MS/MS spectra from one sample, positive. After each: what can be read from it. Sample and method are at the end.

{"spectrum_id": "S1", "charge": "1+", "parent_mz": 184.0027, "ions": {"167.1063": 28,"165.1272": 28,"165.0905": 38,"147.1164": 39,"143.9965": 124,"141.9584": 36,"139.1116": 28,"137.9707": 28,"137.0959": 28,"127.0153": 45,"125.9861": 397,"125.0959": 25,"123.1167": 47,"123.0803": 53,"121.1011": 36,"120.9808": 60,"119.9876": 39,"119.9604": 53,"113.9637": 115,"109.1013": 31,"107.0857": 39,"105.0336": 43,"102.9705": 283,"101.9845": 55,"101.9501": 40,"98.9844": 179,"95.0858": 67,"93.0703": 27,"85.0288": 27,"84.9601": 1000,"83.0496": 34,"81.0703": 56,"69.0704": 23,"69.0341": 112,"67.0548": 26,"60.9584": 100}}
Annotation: No confident match or formula. Observed at 34.8 min.

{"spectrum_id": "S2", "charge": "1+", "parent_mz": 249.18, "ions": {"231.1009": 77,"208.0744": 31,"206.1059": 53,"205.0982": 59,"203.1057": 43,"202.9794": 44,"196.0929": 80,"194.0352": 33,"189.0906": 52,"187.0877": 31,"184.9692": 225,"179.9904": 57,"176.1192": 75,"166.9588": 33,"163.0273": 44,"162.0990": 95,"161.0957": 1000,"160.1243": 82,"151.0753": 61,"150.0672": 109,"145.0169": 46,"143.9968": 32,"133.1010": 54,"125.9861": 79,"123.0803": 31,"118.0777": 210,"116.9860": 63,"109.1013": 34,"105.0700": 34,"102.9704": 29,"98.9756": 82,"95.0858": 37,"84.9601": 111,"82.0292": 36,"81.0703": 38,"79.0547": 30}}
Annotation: Not annotated. Observed at 34.8 min.

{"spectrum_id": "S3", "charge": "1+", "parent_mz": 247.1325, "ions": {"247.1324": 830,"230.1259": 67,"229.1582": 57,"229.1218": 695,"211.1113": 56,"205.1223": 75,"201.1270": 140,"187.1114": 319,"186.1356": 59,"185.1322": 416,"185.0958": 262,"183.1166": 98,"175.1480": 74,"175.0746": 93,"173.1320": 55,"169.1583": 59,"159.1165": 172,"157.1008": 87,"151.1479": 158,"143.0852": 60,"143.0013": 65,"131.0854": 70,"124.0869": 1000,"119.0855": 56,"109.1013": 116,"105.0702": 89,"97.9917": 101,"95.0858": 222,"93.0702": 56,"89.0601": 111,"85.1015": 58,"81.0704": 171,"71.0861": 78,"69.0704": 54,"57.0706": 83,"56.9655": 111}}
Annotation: Fragments with one fitting formula: 173.1320 C13H17+, 169.1583 C11H21O+, 159.1165 C12H15+, 157.1008 C12H13+, 143.0852 C11H11+, 131.0854 C10H11+, 124.0869 C6H10N3+, 119.0855 C9H11+, 109.1013 C8H13+, 105.0702 C8H9+, 95.0858 C7H11+, 93.0702 C7H9+, 85.1015 C6H13+. Observed at 34.9 min.

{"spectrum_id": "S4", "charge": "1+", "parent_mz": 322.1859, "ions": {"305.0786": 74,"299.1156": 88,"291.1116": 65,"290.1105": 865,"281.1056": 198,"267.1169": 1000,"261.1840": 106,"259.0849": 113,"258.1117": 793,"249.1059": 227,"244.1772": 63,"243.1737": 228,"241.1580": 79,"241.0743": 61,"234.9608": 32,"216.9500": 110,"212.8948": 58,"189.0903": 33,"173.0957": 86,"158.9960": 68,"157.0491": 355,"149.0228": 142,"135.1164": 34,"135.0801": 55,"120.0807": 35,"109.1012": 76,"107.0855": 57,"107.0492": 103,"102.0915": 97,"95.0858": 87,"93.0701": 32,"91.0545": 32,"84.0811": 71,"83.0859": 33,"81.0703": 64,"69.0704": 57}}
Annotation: Probably not a sample metabolite as such: calcium adduct ion, CaC12H32N3O2S+. Observed at 34.9 min.

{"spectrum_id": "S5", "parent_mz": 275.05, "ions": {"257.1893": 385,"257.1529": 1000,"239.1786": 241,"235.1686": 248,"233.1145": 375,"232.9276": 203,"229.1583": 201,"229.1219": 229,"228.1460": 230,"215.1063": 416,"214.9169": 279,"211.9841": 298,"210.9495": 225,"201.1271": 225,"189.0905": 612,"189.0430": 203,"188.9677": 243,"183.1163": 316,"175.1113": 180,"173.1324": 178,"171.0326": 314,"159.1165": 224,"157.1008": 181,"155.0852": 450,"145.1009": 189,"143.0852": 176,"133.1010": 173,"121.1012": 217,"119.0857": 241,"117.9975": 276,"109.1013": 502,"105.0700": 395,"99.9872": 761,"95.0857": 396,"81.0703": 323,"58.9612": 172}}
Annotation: Fragments with one fitting formula: 155.0852 C12H11+, 143.0852 C11H11+, 105.0700 C8H9+. Observed at 34.9 min.

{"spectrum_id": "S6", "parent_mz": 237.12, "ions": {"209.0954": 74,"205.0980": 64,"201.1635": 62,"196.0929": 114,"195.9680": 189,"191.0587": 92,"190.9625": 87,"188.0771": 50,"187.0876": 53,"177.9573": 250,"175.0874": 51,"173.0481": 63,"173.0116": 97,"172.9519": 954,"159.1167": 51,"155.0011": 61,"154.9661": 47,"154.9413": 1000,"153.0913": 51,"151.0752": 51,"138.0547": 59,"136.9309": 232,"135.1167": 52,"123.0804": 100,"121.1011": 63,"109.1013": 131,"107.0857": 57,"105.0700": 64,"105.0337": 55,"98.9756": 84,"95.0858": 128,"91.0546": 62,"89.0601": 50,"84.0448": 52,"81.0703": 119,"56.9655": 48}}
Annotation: Fragments with one fitting formula: 159.1167 C12H15+, 153.0913 C9H13O2+, 123.0804 C8H11O+, 109.1013 C8H13+, 107.0857 C8H11+, 95.0858 C7H11+. Observed at 34.9 min.

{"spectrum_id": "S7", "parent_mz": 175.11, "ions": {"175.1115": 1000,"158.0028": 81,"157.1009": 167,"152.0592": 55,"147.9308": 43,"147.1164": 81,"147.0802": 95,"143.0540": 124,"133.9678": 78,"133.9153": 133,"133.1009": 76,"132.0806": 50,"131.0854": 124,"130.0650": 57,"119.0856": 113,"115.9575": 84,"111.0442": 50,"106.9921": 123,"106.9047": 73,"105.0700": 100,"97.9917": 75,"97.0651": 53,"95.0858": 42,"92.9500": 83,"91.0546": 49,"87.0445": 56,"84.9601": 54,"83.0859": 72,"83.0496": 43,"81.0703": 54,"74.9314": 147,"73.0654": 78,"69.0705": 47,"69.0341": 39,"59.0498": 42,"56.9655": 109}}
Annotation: Fragments with one fitting formula: 157.1009 C12H13+, 147.1164 C11H15+, 133.1009 C10H13+, 132.0806 C9H10N+, 131.0854 C10H11+, 130.0650 C9H8N+, 119.0856 C9H11+, 105.0700 C8H9+, 97.0651 C6H9O+, 95.0858 C7H11+. Often a marker: 130.0650 (indole methylene); isomers are possible. Observed at 34.9 min.

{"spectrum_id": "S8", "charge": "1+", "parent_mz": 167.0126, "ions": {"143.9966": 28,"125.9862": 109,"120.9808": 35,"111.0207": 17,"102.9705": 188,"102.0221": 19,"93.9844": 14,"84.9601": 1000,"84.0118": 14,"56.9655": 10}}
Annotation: Probably not a sample metabolite as such: calcium adduct ion, CaC5H7N2O2+. Observed at 34.9 min.

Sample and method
Sample origin: Aspergillus wentii
Mass spectrometer: Q Exactive
Project: FAC-MS A terreus
